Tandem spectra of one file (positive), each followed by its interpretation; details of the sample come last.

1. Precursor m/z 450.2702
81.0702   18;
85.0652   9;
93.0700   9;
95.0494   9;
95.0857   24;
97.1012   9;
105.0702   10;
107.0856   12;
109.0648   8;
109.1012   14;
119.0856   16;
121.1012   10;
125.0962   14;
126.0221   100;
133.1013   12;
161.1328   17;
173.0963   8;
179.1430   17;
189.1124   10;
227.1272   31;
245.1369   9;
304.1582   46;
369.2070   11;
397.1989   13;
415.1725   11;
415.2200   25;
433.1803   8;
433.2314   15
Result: The ion is C21H40NO9+. A better scan would help confirm this. Retention 7.9 min.

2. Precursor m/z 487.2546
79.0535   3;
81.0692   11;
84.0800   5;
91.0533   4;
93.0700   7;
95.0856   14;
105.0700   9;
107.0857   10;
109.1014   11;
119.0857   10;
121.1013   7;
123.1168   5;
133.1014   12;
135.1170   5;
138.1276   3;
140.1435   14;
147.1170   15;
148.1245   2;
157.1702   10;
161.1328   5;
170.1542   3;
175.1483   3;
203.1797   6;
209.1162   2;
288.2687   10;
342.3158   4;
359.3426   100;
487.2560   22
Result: Best ion formula, uncertain: C21H41N2NaO7P+. This ion alone may not settle the call. Retention 8.0 min.

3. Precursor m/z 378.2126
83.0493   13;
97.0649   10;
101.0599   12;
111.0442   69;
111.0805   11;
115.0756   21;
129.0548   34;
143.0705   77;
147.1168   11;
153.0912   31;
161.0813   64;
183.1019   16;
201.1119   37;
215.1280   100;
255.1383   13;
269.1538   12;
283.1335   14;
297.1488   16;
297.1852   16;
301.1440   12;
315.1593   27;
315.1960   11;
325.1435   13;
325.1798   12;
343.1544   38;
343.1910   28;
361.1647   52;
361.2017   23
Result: [M+NH4]+ of C17H28O8; a weak lead is 9-[2-(5-carboxypentanoyloxy)ethoxy]-9-oxononanoic acid, O=C(O)CCCCCCCC(=O)OCCOC(=O)CCCCC(=O)O or something close to it. Estimated probability 0.50. Retention 7.9 min.
Assigned peaks: 83.0493 C5H7O+ | 97.0649 C6H9O+ | 101.0599 C5H9O2+ | 111.0442 C6H7O2+ | 111.0805 C7H11O+ | 115.0756 C6H11O2+ | 129.0548 C6H9O3+ | 143.0705 C7H11O3+ | 147.1168 C11H15+ | 153.0912 C9H13O2+ | 161.0813 C7H13O4+ | 183.1019 C10H15O3+ | 201.1119 C10H17O4+ | 215.1280 C11H19O4+

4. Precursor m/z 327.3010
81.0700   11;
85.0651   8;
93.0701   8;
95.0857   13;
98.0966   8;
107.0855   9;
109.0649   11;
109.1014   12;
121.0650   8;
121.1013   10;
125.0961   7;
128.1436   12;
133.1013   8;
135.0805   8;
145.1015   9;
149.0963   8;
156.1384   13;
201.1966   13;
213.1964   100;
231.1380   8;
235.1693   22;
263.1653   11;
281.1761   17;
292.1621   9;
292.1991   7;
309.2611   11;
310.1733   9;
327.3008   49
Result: Ion C19H39N2O2+, likely [M+H]+ of C19H38N2O2; structure open. A better scan would help confirm this. Estimated probability 0.81. Retention 8.0 min.
Assigned peaks: 81.0700 C6H9+ | 85.0651 C5H9O+ | 93.0701 C7H9+ | 95.0857 C7H11+ | 98.0966 C6H12N+ | 107.0855 C8H11+ | 109.0649 C7H9O+ | 109.1014 C8H13+ | 121.0650 C8H9O+ | 121.1013 C9H13+ | 125.0961 C8H13O+ | 128.1436 C8H18N+ | 133.1013 C10H13+ | 135.0805 C9H11O+ | 145.1015 C11H13+ | 149.0963 C10H13O+ | 156.1384 C9H18NO+ | 201.1966 C11H25N2O+ | 213.1964 C12H25N2O+ | 327.3008 C19H39N2O2+ precursor

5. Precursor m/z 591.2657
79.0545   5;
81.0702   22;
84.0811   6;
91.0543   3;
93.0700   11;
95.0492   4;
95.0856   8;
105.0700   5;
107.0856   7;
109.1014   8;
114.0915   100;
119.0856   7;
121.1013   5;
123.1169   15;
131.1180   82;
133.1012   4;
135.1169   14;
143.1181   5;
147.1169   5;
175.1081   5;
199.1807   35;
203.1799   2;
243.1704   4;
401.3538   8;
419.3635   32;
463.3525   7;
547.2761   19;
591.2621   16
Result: Precursor loses CO2 to 547.2761. By mass alone: 143.1181 C7H15N2O+, 135.1169 C10H15+, 131.1180 C6H15N2O+, 123.1169 C9H15+, 119.0856 C9H11+, 114.0915 C6H12NO+, 109.1014 C8H13+, 107.0856 C8H11+, 95.0856 C7H11+, 93.0700 C7H9+, 84.0811 C5H10N+, 81.0702 C6H9+, 79.0545 C6H7+. Retention 8.0 min.

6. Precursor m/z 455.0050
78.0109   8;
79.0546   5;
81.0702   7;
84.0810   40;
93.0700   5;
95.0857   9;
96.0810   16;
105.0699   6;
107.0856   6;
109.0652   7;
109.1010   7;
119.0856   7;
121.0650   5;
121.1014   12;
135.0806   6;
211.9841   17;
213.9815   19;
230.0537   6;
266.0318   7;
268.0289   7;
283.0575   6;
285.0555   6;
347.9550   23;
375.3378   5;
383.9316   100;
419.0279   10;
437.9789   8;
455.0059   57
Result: By mass alone: 135.0806 C9H11O+, 121.1014 C9H13+, 121.0650 C8H9O+, 119.0856 C9H11+, 109.1010 C8H13+, 109.0652 C7H9O+, 107.0856 C8H11+, 105.0699 C8H9+, 96.0810 C6H10N+, 95.0857 C7H11+, 93.0700 C7H9+, 84.0810 C5H10N+, 81.0702 C6H9+, 79.0546 C6H7+. Commonly read as 84.0810 (lysine or pipecolate immonium), though other structures fit. Retention 8.1 min.

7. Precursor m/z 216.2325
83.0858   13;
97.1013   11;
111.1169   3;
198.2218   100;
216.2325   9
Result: Tentatively the lipid SPB 13:0;O (C13H29NO, [M+H]+). Estimated probability 0.59. Retention 8.0 min.
Assigned peaks: 83.0858 C6H11+ | 97.1013 C7H13+ | 198.2218 C13H28N+ loss of H2O | 216.2325 C13H30NO+ precursor

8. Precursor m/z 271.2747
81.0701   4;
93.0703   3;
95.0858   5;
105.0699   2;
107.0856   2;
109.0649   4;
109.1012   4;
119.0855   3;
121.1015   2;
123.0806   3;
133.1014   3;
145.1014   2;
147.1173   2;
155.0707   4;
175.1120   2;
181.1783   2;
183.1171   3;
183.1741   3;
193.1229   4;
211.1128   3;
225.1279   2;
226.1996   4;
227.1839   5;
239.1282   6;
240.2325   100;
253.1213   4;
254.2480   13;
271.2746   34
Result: [M+H]+ of C16H34N2O; a weak lead is N-[3-(methylamino)propyl]dodecanamide, CCCCCCCCCCCC(=O)NCCCNC or something close to it. Estimated probability 0.62. Retention 8.1 min.
Assigned peaks: 95.0858 C7H11+ | 240.2325 C15H30NO+ loss of CH5N | 254.2480 C16H32NO+ loss of NH3 | 271.2746 C16H35N2O+ precursor
Ranked candidates for C16H34N2O [M+H]+: N-[3-(methylamino)propyl]dodecanamide, CCCCCCCCCCCC(=O)NCCCNC, p=62% | other, p=38%

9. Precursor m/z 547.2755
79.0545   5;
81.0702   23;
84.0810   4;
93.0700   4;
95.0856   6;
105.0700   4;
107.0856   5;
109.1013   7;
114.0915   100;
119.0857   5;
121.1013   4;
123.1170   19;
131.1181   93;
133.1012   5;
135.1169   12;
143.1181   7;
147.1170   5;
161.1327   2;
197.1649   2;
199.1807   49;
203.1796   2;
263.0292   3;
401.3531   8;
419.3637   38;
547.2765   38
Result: By mass alone: 143.1181 C7H15N2O+, 135.1169 C10H15+, 131.1181 C6H15N2O+, 123.1170 C9H15+, 114.0915 C6H12NO+, 109.1013 C8H13+, 95.0856 C7H11+, 81.0702 C6H9+. Retention 8.1 min.

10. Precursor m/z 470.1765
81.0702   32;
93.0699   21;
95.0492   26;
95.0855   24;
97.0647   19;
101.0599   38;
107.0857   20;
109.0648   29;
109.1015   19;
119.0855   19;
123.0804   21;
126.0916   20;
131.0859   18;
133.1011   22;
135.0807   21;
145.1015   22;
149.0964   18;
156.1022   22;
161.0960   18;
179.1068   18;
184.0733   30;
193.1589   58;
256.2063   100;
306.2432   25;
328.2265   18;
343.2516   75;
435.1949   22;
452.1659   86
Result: Precursor loses H2O to 452.1659. By mass alone: 161.0960 C11H13O+, 156.1022 C8H14NO2+, 149.0964 C10H13O+, 145.1015 C11H13+, 135.0807 C9H11O+, 133.1011 C10H13+, 131.0859 C10H11+, 126.0916 C7H12NO+, 123.0804 C8H11O+, 119.0855 C9H11+, 109.1015 C8H13+, 109.0648 C7H9O+, 107.0857 C8H11+, 101.0599 C5H9O2+, 97.0647 C6H9O+, 95.0855 C7H11+, 95.0492 C6H7O+, 93.0699 C7H9+, 81.0702 C6H9+. Candidate ion formulas, none certain: C23H33ClNO5S+ 0.20. Retention 7.9 min.

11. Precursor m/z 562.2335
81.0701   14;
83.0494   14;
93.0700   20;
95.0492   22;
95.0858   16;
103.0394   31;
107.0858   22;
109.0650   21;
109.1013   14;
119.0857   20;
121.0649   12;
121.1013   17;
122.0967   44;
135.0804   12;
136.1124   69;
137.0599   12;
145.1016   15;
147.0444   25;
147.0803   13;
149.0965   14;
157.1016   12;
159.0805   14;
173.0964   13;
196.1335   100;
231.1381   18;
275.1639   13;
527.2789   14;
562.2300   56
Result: By mass alone: 157.1016 C12H13+, 149.0965 C10H13O+, 147.0803 C10H11O+, 145.1016 C11H13+, 137.0599 C8H9O2+, 136.1124 C9H14N+, 135.0804 C9H11O+, 122.0967 C8H12N+, 121.1013 C9H13+, 121.0649 C8H9O+, 119.0857 C9H11+, 109.1013 C8H13+, 109.0650 C7H9O+, 107.0858 C8H11+, 103.0394 C4H7O3+, 95.0858 C7H11+, 95.0492 C6H7O+, 93.0700 C7H9+, 83.0494 C5H7O+, 81.0701 C6H9+. Candidate ion formulas, none certain: C21H40NO16+ 0.29. Retention 7.8 min.

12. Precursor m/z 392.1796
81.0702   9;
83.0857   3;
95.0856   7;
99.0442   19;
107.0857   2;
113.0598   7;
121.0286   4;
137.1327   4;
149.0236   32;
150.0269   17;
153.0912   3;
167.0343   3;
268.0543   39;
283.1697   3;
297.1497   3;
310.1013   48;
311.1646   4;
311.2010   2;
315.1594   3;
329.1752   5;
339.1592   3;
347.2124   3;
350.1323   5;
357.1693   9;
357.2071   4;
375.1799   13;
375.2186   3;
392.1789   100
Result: Precursor loses C3H6 to 350.1323. By mass alone: 153.0912 C9H13O2+, 137.1327 C10H17+, 113.0598 C6H9O2+, 107.0857 C8H11+, 99.0442 C5H7O2+, 95.0856 C7H11+, 83.0857 C6H11+, 81.0702 C6H9+. Retention 8.0 min.

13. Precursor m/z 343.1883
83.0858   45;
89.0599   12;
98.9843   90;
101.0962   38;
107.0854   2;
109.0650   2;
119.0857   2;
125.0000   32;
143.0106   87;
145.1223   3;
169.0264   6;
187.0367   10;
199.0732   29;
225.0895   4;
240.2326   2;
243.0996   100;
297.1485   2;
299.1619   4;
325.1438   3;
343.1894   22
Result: [M+H]+ of C14H31O7P; best candidate, uncertain: bis(2-butoxyethyl) 2-hydroxyethyl phosphate, CCCCOCCOP(=O)(OCCO)OCCOCCCC. Estimated probability 0.63. Retention 8.1 min.
Assigned peaks: 83.0858 C6H11+ | 89.0599 C4H9O2+ | 98.9843 H4O4P+ | 101.0962 C6H13O+ | 125.0000 C2H6O4P+ | 143.0106 C2H8O5P+ | 169.0264 C4H10O5P+ | 187.0367 C4H12O6P+ | 199.0732 C6H16O5P+ | 243.0996 C8H20O6P+ | 299.1619 C12H28O6P+ loss of C2H4O | 343.1894 C14H32O7P+ precursor
Ranked candidates for C14H31O7P [M+H]+: bis(2-butoxyethyl) 2-hydroxyethyl phosphate, CCCCOCCOP(=O)(OCCO)OCCOCCCC, p=63% | CCCCOCCOCCOP(=O)(O)OCCOCCCC (in silico), p=5% | other, p=32%

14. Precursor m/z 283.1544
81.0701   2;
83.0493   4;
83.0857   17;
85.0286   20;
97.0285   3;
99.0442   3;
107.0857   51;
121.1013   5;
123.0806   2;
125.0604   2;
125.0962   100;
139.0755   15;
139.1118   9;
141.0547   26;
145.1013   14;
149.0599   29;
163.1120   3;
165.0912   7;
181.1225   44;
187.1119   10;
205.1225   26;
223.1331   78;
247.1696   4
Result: Ion C15H23O5+, likely [M+H]+ of C15H22O5; structure open. Estimated probability 0.89. Retention 7.8 min.
Assigned peaks: 83.0857 C6H11+ | 85.0286 C4H5O2+ | 107.0857 C8H11+ | 121.1013 C9H13+ | 125.0962 C8H13O+ | 139.0755 C8H11O2+ | 139.1118 C9H15O+ | 141.0547 C7H9O3+ | 145.1013 C11H13+ | 149.0599 C9H9O2+ | 165.0912 C10H13O2+ | 181.1225 C11H17O2+ | 187.1119 C13H15O+ loss of C2H8O4 | 205.1225 C13H17O2+ loss of C2H6O3 | 223.1331 C13H19O3+ loss of C2H4O2

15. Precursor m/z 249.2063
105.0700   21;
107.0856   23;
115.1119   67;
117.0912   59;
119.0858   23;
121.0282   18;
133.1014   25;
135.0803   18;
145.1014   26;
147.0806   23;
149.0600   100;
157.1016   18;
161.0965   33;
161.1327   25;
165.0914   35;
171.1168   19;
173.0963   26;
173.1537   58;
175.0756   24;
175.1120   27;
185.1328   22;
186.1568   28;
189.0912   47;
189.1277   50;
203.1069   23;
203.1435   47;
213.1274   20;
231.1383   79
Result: Ion C13H29O4+, likely [M+H]+ of C13H28O4; structure open. Much of the strong signal is not assigned to this ion. Retention 8.0 min.

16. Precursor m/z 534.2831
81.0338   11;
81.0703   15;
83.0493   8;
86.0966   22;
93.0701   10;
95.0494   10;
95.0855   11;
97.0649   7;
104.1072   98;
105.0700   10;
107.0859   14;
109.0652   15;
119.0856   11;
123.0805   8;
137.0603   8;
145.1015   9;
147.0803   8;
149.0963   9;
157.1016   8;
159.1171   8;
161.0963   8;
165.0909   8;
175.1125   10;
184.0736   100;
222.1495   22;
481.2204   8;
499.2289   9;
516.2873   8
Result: Candidate ion formulas, none certain: C25H45NO9P+ 0.59. If right, neutral C25H44NO9P, [M+H]+. Under C25H45NO9P+: peaks explained: 222.1495 C13H20NO2+, 184.0736 C5H15NO4P+, 175.1125 C12H15O+, 165.0909 C10H13O2+, 161.0963 C11H13O+, 159.1171 C12H15+, 157.1016 C12H13+, 149.0963 C10H13O+, 147.0803 C10H11O+, 145.1015 C11H13+, 137.0603 C8H9O2+, 123.0805 C8H11O+, 119.0856 C9H11+, 109.0652 C7H9O+, 107.0859 C8H11+, 105.0700 C8H9+, 104.1072 C5H14NO+, 97.0649 C6H9O+, 95.0855 C7H11+, 95.0494 C6H7O+, 93.0701 C7H9+, 86.0966 C5H12N+, 83.0493 C5H7O+, 81.0703 C6H9+, 81.0338 C5H5O+. Retention 7.8 min.

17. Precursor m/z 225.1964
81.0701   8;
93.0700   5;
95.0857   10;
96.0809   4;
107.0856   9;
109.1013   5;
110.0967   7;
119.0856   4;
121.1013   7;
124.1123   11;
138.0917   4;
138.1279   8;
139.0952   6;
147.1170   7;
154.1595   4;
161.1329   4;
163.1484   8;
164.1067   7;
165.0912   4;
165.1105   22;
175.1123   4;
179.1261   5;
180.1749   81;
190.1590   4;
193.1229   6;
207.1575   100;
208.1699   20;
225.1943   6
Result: The ion is C13H25N2O+. Retention 8.1 min.

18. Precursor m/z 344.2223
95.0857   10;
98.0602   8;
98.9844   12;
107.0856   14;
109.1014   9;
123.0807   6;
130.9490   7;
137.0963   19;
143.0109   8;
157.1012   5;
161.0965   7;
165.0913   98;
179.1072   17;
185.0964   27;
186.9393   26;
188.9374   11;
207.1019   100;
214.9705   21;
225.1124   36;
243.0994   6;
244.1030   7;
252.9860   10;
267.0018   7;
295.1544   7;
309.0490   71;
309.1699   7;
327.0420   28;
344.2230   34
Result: The ion is C21H30NO3+. A better scan would help confirm this. Estimated probability 0.95. Retention 8.1 min.
Assigned peaks: 95.0857 C7H11+ | 98.0602 C5H8NO+ | 107.0856 C8H11+ | 109.1014 C8H13+ | 123.0807 C8H11O+ | 137.0963 C9H13O+ | 157.1012 C12H13+ | 161.0965 C11H13O+ | 165.0913 C10H13O2+ | 179.1072 C11H15O2+ | 185.0964 C13H13O+ | 207.1019 C12H15O3+ | 344.2230 C21H30NO3+ precursor

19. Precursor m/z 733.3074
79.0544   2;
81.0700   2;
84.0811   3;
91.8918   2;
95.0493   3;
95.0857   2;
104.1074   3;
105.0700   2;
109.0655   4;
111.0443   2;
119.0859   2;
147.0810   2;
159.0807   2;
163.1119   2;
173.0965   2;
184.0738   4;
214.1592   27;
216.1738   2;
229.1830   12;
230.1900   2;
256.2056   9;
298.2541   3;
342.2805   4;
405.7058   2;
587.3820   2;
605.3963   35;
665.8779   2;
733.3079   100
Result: By mass alone: 163.1119 C11H15O+, 119.0859 C9H11+, 111.0443 C6H7O2+, 105.0700 C8H9+, 104.1074 C5H14NO+, 95.0857 C7H11+, 95.0493 C6H7O+, 84.0811 C5H10N+, 81.0700 C6H9+, 79.0544 C6H7+. Retention 7.9 min.

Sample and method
Source given for the study: Ocean Environmental Samples
Acquired on: Q Exactive
Method: Q Exactive LC-MS
Data set: 220420 PlumesBlooms EnvMetabOrbi
Accession: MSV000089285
